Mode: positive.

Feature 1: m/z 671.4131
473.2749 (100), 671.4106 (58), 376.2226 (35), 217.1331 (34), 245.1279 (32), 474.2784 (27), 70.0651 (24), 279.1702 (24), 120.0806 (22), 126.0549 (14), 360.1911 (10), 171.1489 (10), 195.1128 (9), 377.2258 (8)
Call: Tentatively CC(C)CC(NC(=O)C(Cc1ccccc1)NC(=O)C1CCCN1C(=O)C1CCCN1C(=O)C(NC(=O)C(N)C(C)C)C(C)C)C(=O)O or a related isomer (C35H54N6O7, [M+H]+). Likely class: Polypeptides. (p = 0.57). Eluted at 407 s.
Chance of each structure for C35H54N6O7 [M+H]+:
  CC(C)CC(NC(=O)C(Cc1ccccc1)NC(=O)C1CCCN1C(=O)C1CCCN1C(=O)C(NC(=O)C(N)C(C)C)C(C)C)C(=O)O: 57%
  CCC(C)C(NC(=O)C(Cc1ccccc1)NC(=O)C1CCCN1C(=O)C1CCCN1C(=O)C(NC(=O)C(N)C(C)C)C(C)C)C(=O)O (in silico): 5%
  other: 38%
Fragment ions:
  671.4106: C35H55N6O7+ (precursor)
  376.2226: C20H30N3O4+
  360.1911: C19H26N3O4+
  279.1702: C15H23N2O3+
  245.1279: C14H17N2O2+
  217.1331: C13H17N2O+
  195.1128: C10H15N2O2+
  171.1489: C9H19N2O+
  126.0549: C6H8NO2+
  120.0806: C8H10N+
  70.0651: C4H8N+

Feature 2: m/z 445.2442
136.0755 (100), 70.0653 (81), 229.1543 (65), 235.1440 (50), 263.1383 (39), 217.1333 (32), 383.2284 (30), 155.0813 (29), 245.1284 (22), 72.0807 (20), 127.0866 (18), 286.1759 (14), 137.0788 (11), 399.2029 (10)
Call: Small ions: 72.0807 C4H10N+, 70.0653 C4H8N+. Ranked ion formulas (unconfirmed): C23H33N4O5+ (97% of fragment height). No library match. Eluted at 408 s.

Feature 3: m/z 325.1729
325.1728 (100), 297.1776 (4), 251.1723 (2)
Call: Best ion formula, uncertain: C14H26N2NaO5+. (p = 0.81). Eluted at 407 s.
Fragment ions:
  325.1728: C14H26N2NaO5+ (precursor)
  297.1776: C13H26N2NaO4+
  251.1723: C12H24N2NaO2+

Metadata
Organism: Burkholderia cenocepacia
Acquired on: impact II
Sample: genotype: wild type; medium: M9 minimal medium; method: positive mode, impact II; strain: K56-2; extract: C18 SPE
Data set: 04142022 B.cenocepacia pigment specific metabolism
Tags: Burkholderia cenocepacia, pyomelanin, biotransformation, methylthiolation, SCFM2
